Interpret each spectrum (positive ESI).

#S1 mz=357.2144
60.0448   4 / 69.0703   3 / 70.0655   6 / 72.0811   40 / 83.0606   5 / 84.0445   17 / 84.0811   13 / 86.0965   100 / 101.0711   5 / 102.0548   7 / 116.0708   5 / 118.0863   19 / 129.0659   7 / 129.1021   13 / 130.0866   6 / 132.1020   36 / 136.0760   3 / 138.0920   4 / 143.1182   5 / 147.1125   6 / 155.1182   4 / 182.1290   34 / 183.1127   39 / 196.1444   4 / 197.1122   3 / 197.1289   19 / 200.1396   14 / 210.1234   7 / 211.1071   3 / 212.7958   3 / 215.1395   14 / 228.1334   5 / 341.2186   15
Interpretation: C16H29N4O5+; most likely C16H28N4O5 as [M+H]+. No structure assigned. A better scan would help confirm this. Estimated probability 0.82. RT = 1.7 min.
Assigned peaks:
60.0448 C2H6NO+
70.0655 C4H8N+
72.0811 C4H10N+
83.0606 C4H7N2+
84.0445 C4H6NO+
84.0811 C5H10N+
86.0965 C5H12N+
101.0711 C4H9N2O+
102.0548 C4H8NO2+
116.0708 C5H10NO2+
118.0863 C5H12NO2+
129.0659 C5H9N2O2+
129.1021 C6H13N2O+
130.0866 C6H12NO2+
132.1020 C6H14NO2+
143.1182 C7H15N2O+
147.1125 C6H15N2O2+
182.1290 C9H16N3O+
183.1127 C9H15N2O2+
196.1444 C10H18N3O+
197.1289 C10H17N2O2+
200.1396 C9H18N3O2+
210.1234 C10H16N3O2+
215.1395 C10H19N2O3+
228.1334 C10H18N3O3+

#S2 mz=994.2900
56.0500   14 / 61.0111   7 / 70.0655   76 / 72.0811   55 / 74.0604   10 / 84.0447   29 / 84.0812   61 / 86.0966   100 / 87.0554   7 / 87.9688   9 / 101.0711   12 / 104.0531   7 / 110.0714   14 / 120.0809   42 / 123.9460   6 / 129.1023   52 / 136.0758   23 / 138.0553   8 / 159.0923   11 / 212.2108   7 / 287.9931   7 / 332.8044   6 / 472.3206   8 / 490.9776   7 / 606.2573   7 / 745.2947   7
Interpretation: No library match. No formula scored well. Low-mass fragments fit 159.0923 C10H11N2+, 138.0553 C7H8NO2+, 120.0809 C8H10N+, 110.0714 C5H8N3+, 101.0711 C4H9N2O+, 87.0554 C3H7N2O+, 86.0966 C5H12N+, 84.0812 C5H10N+, 84.0447 C4H6NO+, 74.0604 C3H8NO+, 72.0811 C4H10N+, 70.0655 C4H8N+, 56.0500 C3H6N+. Possible markers: 120.0809 (phenylalanine immonium), 86.0966 (leucine or isoleucine immonium), 84.0812 (lysine or pipecolate immonium). RT = 5.2 min

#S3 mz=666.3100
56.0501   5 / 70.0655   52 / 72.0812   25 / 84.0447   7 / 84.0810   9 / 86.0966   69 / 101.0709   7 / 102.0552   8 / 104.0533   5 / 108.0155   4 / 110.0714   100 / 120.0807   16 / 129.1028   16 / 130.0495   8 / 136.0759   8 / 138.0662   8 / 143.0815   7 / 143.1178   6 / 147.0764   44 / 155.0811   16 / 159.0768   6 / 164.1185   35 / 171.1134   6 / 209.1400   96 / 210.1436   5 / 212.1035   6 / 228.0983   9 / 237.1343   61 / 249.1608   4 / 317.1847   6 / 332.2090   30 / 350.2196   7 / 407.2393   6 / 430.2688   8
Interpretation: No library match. No formula scored well. Low-mass fragments fit 159.0768 C6H11N2O3+, 147.0764 C5H11N2O3+, 143.0815 C6H11N2O2+, 138.0662 C6H8N3O+, 136.0759 C8H10NO+, 130.0495 C5H8NO3+, 129.1028 C6H13N2O+, 120.0807 C8H10N+, 102.0552 C4H8NO2+, 101.0709 C4H9N2O+, 86.0966 C5H12N+, 84.0810 C5H10N+, 84.0447 C4H6NO+, 72.0812 C4H10N+, 70.0655 C4H8N+. Possible markers: 120.0807 (phenylalanine immonium), 86.0966 (leucine or isoleucine immonium), 70.0655 (proline immonium). RT = 2.4 min

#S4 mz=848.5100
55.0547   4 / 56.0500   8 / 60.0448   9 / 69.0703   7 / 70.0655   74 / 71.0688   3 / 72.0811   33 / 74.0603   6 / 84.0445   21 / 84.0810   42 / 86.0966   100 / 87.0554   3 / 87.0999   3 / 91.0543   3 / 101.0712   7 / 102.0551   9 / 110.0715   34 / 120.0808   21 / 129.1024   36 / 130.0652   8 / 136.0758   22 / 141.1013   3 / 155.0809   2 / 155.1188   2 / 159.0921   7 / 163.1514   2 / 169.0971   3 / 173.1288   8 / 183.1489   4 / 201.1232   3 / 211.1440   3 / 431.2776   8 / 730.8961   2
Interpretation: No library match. No formula scored well. Low-mass fragments fit 173.1288 C8H17N2O2+, 159.0921 C10H11N2+, 130.0652 C9H8N+, 129.1024 C6H13N2O+, 120.0808 C8H10N+, 102.0551 C4H8NO2+, 101.0712 C4H9N2O+, 86.0966 C5H12N+, 84.0810 C5H10N+, 84.0445 C4H6NO+, 74.0603 C3H8NO+, 72.0811 C4H10N+, 70.0655 C4H8N+, 69.0703 C5H9+, 60.0448 C2H6NO+, 56.0500 C3H6N+. Possible markers: 120.0808 (phenylalanine immonium), 86.0966 (leucine or isoleucine immonium), 84.0810 (lysine or pipecolate immonium). RT = 4.6 min

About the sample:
Organism or sample type: Mus musculus
Acquired on: Q Exactive
Study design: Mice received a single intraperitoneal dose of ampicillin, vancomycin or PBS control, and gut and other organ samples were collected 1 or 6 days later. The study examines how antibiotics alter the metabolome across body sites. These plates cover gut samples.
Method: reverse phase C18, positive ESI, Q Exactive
Extract: methanol-water (1:1)
Title: ABX 3D Mouse Plates 1-16
